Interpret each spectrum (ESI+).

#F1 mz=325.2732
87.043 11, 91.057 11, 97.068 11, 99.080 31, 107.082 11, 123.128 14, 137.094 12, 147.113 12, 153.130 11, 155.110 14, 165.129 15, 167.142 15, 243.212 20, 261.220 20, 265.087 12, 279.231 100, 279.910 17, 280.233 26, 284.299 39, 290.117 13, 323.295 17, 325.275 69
The ion is C20H37O3+. Observed at 10.0 min.

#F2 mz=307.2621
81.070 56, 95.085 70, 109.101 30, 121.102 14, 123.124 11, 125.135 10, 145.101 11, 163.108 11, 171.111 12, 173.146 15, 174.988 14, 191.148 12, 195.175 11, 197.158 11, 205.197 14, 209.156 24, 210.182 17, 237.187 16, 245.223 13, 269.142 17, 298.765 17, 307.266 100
By mass alone: 121.102 C9H13+, 109.101 C8H13+, 95.085 C7H11+, 81.070 C6H9+. Tentative formulas, best first: C20H35O2+ (score 0.35, explains 33%). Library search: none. Observed at 9.9 min.

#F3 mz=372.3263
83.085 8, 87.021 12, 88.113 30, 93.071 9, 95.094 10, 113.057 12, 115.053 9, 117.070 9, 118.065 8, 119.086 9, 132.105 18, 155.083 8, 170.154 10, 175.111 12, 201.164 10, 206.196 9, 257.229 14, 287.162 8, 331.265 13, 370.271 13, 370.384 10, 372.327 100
The ion is C25H42NO+. This scan alone may not settle the call. Observed at 10.0 min.

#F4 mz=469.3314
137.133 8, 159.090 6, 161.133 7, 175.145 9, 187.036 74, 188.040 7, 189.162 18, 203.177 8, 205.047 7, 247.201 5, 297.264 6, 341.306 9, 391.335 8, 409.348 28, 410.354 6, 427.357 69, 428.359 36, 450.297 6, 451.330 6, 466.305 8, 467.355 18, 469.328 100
Best ion formula, uncertain: C28H46NaO4+. Observed at 10.0 min.

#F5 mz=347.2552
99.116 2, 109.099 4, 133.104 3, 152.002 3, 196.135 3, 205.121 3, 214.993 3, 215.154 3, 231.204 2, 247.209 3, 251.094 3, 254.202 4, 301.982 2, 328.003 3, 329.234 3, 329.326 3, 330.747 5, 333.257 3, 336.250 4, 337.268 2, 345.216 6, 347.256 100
The ion is C20H36NaO3+. Another ion of the same compound would help confirm this. Observed at 9.9 min.

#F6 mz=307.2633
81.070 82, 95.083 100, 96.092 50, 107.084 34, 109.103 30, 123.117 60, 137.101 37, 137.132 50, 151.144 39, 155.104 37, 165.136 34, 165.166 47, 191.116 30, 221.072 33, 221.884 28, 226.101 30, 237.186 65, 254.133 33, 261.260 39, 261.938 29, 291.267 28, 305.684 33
By mass alone: 137.132 C10H17+, 123.117 C9H15+, 81.070 C6H9+. No formula scored well. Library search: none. Observed at 9.9 min.

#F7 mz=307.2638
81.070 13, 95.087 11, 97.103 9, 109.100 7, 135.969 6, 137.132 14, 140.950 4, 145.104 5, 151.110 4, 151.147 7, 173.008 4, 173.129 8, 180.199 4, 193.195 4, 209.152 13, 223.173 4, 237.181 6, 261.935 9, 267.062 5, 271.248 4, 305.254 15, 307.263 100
The ion is C20H35O2+. Observed at 9.9 min.

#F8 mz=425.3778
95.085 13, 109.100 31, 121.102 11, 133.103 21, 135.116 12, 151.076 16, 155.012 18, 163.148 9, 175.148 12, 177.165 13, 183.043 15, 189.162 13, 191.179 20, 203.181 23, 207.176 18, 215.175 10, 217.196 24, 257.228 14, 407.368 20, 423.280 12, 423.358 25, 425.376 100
The ion is C30H49O+. Observed at 9.9 min.

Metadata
Mass spectrometer: maXis
Sample metadata: run type: pooled QC
Study: CalTech murine model autism study
MassIVE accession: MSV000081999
